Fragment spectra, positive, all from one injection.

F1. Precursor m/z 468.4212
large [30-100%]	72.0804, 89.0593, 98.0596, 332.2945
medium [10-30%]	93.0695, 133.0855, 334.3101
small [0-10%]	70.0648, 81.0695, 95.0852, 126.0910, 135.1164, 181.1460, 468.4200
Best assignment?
By mass alone: 135.1164 C10H15+, 133.0855 C6H13O3+, 126.0910 C7H12NO+, 98.0596 C5H8NO+, 95.0852 C7H11+, 93.0695 C7H9+, 89.0593 C4H9O2+, 81.0695 C6H9+, 72.0804 C4H10N+, 70.0648 C4H8N+. Possible markers: 133.0855 (polyethylene glycol unit), 89.0593 (polyethylene glycol unit). Formula: undetermined. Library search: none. Eluted at 16.2 min.

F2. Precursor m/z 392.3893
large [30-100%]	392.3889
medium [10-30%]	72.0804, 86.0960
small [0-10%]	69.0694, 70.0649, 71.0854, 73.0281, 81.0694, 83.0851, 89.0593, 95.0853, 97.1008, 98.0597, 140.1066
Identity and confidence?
C26H50NO+; most likely C26H49NO as [M+H]+. No structure assigned. Likely class: Pyrrolidines. Eluted at 16.2 min.
Peak assignments: m/z 69.0694 C5H9+; m/z 70.0649 C4H8N+; m/z 71.0854 C5H11+; m/z 72.0804 C4H10N+; m/z 81.0694 C6H9+; m/z 83.0851 C6H11+; m/z 86.0960 C5H12N+; m/z 95.0853 C7H11+; m/z 97.1008 C7H13+; m/z 98.0597 C5H8NO+; m/z 140.1066 C8H14NO+; m/z 392.3889 C26H50NO+ (precursor)

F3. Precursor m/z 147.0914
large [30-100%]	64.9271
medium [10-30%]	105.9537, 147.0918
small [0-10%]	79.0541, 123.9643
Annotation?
Best ion formula, uncertain: C9H11N2+. This spectrum alone may not be enough to confirm it. Much of the strong signal is not assigned to this ion. Eluted at 16.1 min.

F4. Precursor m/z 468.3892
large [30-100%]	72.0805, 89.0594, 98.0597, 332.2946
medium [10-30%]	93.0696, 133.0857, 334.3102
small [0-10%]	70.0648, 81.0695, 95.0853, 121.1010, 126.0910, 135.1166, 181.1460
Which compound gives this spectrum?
Best ion formula, uncertain: C24H54NO7+. A better scan would help confirm this. Eluted at 16.2 min.
Peak assignments: m/z 81.0695 C6H9+; m/z 93.0696 C7H9+; m/z 95.0853 C7H11+; m/z 121.1010 C9H13+; m/z 135.1166 C10H15+; m/z 334.3102 C22H40NO+

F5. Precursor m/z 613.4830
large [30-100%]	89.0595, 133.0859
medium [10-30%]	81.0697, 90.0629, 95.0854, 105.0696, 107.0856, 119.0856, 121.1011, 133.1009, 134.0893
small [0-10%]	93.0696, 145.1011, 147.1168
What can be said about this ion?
C39H65O5+; most likely C39H64O5 as [M+H]+. No structure assigned. Likely class: Glycerolipids. Eluted at 16.2 min.
Peak assignments: m/z 81.0697 C6H9+; m/z 93.0696 C7H9+; m/z 95.0854 C7H11+; m/z 105.0696 C8H9+; m/z 107.0856 C8H11+; m/z 119.0856 C9H11+; m/z 121.1011 C9H13+; m/z 133.1009 C10H13+; m/z 145.1011 C11H13+; m/z 147.1168 C11H15+

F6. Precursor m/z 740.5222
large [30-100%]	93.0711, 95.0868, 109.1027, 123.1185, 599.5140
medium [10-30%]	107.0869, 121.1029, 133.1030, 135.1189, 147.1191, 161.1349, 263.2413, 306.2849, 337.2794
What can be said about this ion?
Ion formula C41H75NO8P+; adduct and structure open. Eluted at 16.1 min.

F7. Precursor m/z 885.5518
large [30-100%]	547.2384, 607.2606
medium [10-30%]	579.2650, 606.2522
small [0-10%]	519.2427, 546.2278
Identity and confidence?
Best ion formula, uncertain: C55H73N4O6+. A better scan would help confirm this. Eluted at 16.1 min.

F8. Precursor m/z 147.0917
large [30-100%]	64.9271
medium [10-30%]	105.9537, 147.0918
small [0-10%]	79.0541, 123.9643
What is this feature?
Best ion formula, uncertain: C9H11N2+. This spectrum alone may not be enough to confirm it. Much of the strong signal is not assigned to this ion. Eluted at 16.1 min.

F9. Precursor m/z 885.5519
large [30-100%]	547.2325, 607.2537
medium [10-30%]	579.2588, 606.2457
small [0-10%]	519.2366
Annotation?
Tentatively Pheophytin-b, C=Cc1c(C)c2cc3nc(c4c5[nH]c(cc6nc(cc1[nH]2)C(C=O)=C6CC)c(C)c5C(=O)C4C(=O)OC)C(CCC(=O)OCC=C(C)CCCC(C)CCCC(C)CCCC(C)C)C3C or a related isomer (C55H72N4O6, [M+H]+). Likely class: Tetrapyrroles and derivatives. Eluted at 16.1 min.
Structure candidates for C55H72N4O6 [M+H]+, most likely first: 0.67 Pheophytin-b, C=Cc1c(C)c2cc3nc(c4c5[nH]c(cc6nc(cc1[nH]2)C(C=O)=C6CC)c(C)c5C(=O)C4C(=O)OC)C(CCC(=O)OCC=C(C)CCCC(C)CCCC(C)CCCC(C)C)C3C; 0.33 something else
Peak assignments: m/z 547.2325 C33H31N4O4+; m/z 579.2588 C34H35N4O5+; m/z 606.2457 C35H34N4O6+•; m/z 607.2537 C35H35N4O6+

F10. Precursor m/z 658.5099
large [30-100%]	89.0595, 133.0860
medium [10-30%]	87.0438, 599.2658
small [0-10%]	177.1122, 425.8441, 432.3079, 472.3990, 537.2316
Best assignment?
C33H72NO11+; most likely C33H68O11 as [M+NH4]+. No structure assigned. Likely class: Organooxygen compounds. Eluted at 16.1 min.
Structure candidates for C33H68O11 [M+NH4]+, most likely first: 0.23 C13-Alcohol-10-ethoxylate, CCCCCCCCCCCCCOCCOCCOCCOCCOCCOCCOCCOCCOCCOCCO; 0.20 CCCCCCCCCCCC(C)OCCOCCOCCOCCOCCOCCOCCOCCOCCOCCO; 0.05 CC(C)CCCCCCCCCCOCCOCCOCCOCCOCCOCCOCCOCCOCCOCCO; 0.52 something else
Peak assignments: m/z 87.0438 C4H7O2+; m/z 89.0595 C4H9O2+; m/z 133.0860 C6H13O3+; m/z 177.1122 C8H17O4+

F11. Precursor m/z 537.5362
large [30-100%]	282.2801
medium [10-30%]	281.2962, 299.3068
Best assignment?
Likely N-[2-(hexadecanoylamino)ethyl]hexadecanamide, CCCCCCCCCCCCCCCC(=O)NCCNC(=O)CCCCCCCCCCCCCCC or a close isomer (C34H68N2O2, [M+H]+). Likely class: Fatty Acyls. Eluted at 16.2 min.
Structure candidates for C34H68N2O2 [M+H]+, most likely first: 0.73 N-[2-(hexadecanoylamino)ethyl]hexadecanamide, CCCCCCCCCCCCCCCC(=O)NCCNC(=O)CCCCCCCCCCCCCCC; 0.04 2-hexyl-N-[2-(2-hexyldecanoylamino)ethyl]decanamide, CCCCCCCCC(CCCCCC)C(=O)NCCNC(=O)C(CCCCCC)CCCCCCCC; 0.23 something else
Peak assignments: m/z 282.2801 C18H36NO+

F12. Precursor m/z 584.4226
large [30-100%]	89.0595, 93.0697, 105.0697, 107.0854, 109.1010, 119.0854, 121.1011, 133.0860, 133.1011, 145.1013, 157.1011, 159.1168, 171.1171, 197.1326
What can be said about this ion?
By mass alone: 171.1171 C13H15+, 159.1168 C12H15+, 157.1011 C12H13+, 145.1013 C11H13+, 133.1011 C10H13+, 133.0860 C6H13O3+, 121.1011 C9H13+, 119.0854 C9H11+, 109.1010 C8H13+, 107.0854 C8H11+, 105.0697 C8H9+, 93.0697 C7H9+, 89.0595 C4H9O2+. Possible markers: 133.0860 (polyethylene glycol unit), 89.0595 (polyethylene glycol unit). Formula: undetermined. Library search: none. Eluted at 16.2 min.

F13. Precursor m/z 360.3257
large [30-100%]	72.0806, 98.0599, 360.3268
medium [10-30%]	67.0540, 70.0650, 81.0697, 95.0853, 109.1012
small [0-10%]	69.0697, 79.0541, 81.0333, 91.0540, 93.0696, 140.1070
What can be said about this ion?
Tentatively the lipid FA 20:3 amide of pyrrolidine (C24H41NO, [M+H]+). Eluted at 16.2 min.
Peak assignments: m/z 67.0540 C5H7+; m/z 69.0697 C5H9+; m/z 70.0650 C4H8N+; m/z 72.0806 C4H10N+; m/z 79.0541 C6H7+; m/z 81.0333 C5H5O+; m/z 81.0697 C6H9+; m/z 91.0540 C7H7+; m/z 93.0696 C7H9+; m/z 95.0853 C7H11+; m/z 98.0599 C5H8NO+; m/z 109.1012 C8H13+; m/z 140.1070 C8H14NO+; m/z 360.3268 C24H42NO+ (precursor)

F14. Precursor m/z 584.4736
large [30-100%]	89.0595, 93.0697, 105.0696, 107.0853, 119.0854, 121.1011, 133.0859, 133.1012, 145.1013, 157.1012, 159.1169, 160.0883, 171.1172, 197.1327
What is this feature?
Tentatively CCCCCCCCCCCCCCOCCOCCOCCOCCOCCOCCOCCOCCO or a related isomer (C30H62O9, [M+NH4]+). Likely class: Organooxygen compounds. A better scan would help confirm this. Eluted at 16.2 min.
Structure candidates for C30H62O9 [M+NH4]+, most likely first: 0.51 CCCCCCCCCCCCCCOCCOCCOCCOCCOCCOCCOCCOCCO; 0.05 CCCCCCCCCCCCOCC(C)OCC(C)OCCOCCOCCOCCOCCOCCO; 0.44 something else
Peak assignments: m/z 89.0595 C4H9O2+; m/z 93.0697 C7H9+; m/z 105.0696 C8H9+; m/z 107.0853 C8H11+; m/z 119.0854 C9H11+; m/z 121.1011 C9H13+; m/z 133.0859 C6H13O3+; m/z 133.1012 C10H13+; m/z 145.1013 C11H13+; m/z 157.1012 C12H13+; m/z 159.1169 C12H15+; m/z 160.0883 C11H12O+•; m/z 171.1172 C13H15+; m/z 197.1327 C15H17+

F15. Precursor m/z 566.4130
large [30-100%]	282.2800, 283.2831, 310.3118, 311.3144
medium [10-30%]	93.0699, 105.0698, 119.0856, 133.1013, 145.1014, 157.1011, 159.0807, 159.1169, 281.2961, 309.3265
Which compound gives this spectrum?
By mass alone: 159.1169 C12H15+, 157.1011 C12H13+, 145.1014 C11H13+, 133.1013 C10H13+, 119.0856 C9H11+, 105.0698 C8H9+, 93.0699 C7H9+. Formula: undetermined. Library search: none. Eluted at 16.2 min.

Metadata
Source: Piper
MS platform: Orbitrap ID-X
Preparation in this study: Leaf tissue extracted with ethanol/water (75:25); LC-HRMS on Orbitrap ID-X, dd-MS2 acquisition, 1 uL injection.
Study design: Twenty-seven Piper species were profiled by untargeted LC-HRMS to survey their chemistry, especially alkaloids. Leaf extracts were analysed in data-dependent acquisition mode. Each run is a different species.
Sample metadata: method: LC-HRMS Orbitrap ID-X, dd-MS2, 1 uL injection; extract: ethanol/water 75:25; material: leaf
Study: Piper Plants LC-HRMS Screening
